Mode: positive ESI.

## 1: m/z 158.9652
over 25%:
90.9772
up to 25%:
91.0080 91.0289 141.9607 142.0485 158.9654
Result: Likely salt cluster ion: C2H2O4Na3+. A better scan would help confirm this. Confidence 0.95. Eluted at 599 s.

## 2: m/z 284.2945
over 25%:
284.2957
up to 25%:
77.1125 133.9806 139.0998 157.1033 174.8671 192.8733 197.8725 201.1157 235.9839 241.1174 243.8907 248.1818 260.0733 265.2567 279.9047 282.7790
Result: Ion formula probably C18H38NO+. Eluted at 508 s.

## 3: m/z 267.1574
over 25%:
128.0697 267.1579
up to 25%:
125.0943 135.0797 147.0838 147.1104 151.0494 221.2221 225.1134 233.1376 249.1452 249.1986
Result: Ion formula probably C15H23O4+. A better scan would help confirm this. Eluted at 509 s.

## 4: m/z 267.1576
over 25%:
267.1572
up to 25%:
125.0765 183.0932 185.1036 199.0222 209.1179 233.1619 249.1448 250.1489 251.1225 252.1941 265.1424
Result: Ion formula probably C13H24NaO4+. A better scan would help confirm this. Eluted at 588 s.

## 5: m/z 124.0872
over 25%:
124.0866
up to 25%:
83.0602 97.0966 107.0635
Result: Ion formula probably C6H10N3+. Eluted at 573 s.

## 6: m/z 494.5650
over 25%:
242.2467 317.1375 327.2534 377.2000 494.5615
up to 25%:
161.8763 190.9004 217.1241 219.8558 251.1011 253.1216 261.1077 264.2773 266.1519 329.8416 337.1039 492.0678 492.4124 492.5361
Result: Ion formula probably C34H72N+. A better scan would help confirm this. Much of the strong signal is not assigned to this ion. Eluted at 586 s.

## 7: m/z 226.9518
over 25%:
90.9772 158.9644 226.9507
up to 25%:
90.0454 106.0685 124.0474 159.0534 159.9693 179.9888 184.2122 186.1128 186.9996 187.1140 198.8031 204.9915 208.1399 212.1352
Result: Reads as inorganic or metal-containing ion. Confidence 0.80. Eluted at 598 s.

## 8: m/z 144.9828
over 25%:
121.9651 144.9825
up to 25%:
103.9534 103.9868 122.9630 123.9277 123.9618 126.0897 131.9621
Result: Ion formula probably C5H2N2NaS+. A better scan would help confirm this. Eluted at 597 s.

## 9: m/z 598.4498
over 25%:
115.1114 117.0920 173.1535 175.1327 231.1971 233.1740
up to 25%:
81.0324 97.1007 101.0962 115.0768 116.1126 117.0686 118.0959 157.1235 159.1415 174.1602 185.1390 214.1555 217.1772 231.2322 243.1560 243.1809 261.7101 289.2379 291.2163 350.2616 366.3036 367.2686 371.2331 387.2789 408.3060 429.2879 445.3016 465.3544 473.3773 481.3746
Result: Ion C30H64NO10+, likely [M+NH4]+ of C30H60O10; structure open. Confidence 0.73. Eluted at 523 s.
Annotated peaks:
- m/z 81.0324 C5H5O+
- m/z 97.1007 C7H13+
- m/z 101.0962 C6H13O+
- m/z 115.0768 C6H11O2+
- m/z 115.1114 C7H15O+
- m/z 117.0686 C9H9+
- m/z 117.0920 C6H13O2+
- m/z 157.1235 C9H17O2+
- m/z 173.1535 C10H21O2+
- m/z 175.1327 C9H19O3+
- m/z 231.1971 C13H27O3+
- m/z 231.2322 C14H31O2+
- m/z 233.1740 C12H25O4+
- m/z 289.2379 C16H33O4+
- m/z 291.2163 C15H31O5+
- m/z 367.2686 C18H39O7+
- m/z 465.3544 C28H49O5+ (C2H15NO5 lost)
- m/z 481.3746 C25H53O8+ (C5H11NO2 lost)

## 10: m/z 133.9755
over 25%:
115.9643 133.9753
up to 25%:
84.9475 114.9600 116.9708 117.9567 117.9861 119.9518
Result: Reads as inorganic or metal-containing ion. A better scan would help confirm this. Confidence 0.74. Eluted at 600 s.

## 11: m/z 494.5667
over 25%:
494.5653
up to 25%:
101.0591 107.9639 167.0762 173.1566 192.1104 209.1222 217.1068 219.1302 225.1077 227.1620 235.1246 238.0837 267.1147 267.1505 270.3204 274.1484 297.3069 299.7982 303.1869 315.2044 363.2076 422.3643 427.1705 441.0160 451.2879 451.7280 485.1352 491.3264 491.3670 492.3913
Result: Ion formula probably C34H72N+. A better scan would help confirm this. Much of the strong signal is not assigned to this ion. Eluted at 511 s.

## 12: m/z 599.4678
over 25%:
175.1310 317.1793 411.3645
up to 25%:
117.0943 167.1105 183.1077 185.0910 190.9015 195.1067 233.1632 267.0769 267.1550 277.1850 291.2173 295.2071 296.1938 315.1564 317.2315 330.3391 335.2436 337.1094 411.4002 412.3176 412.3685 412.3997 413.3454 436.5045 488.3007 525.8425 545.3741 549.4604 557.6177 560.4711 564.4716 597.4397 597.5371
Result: Ion formula probably C38H63O5+. A better scan would help confirm this. Much of the strong signal is not assigned to this ion. Eluted at 550 s.

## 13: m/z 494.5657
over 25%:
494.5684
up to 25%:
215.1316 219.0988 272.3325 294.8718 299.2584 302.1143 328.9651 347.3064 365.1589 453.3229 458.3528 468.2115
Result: Ion formula probably C34H72N+. A better scan would help confirm this. Eluted at 550 s.

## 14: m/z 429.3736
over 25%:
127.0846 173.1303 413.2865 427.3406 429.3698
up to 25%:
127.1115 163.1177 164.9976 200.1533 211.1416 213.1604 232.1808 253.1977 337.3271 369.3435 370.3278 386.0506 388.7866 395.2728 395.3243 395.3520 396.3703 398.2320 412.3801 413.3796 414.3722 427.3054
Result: Ion formula probably C29H49O2+. A better scan would help confirm this. Much of the strong signal is not assigned to this ion. Eluted at 518 s.

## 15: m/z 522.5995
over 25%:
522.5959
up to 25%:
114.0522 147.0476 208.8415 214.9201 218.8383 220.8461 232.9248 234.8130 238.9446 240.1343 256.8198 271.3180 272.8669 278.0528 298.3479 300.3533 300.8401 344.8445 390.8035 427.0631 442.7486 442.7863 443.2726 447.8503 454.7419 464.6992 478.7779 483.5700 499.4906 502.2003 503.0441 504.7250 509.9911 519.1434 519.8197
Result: Ion formula probably C36H76N+. A better scan would help confirm this. Much of the strong signal is not assigned to this ion. Eluted at 600 s.

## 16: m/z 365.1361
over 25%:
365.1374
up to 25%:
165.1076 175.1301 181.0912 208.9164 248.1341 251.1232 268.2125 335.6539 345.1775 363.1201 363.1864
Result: Ion formula probably C20H22NaO5+. Another ion of the same compound would help confirm this. Eluted at 565 s.

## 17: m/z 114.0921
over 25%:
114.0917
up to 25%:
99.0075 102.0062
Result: Ion formula probably C6H12NO+. A better scan would help confirm this. Eluted at 518 s.

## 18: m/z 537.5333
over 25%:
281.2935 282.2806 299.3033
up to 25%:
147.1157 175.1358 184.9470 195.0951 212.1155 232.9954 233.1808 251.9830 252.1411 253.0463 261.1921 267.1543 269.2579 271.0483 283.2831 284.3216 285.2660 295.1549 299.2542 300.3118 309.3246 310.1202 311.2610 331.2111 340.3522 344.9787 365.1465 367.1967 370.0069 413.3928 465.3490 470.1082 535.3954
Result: The ion is C34H69N2O2+. A better scan would help confirm this. Eluted at 530 s.

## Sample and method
Acquired on: maXis
This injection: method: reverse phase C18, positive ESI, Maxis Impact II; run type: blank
Dataset: Lululemon clothes study
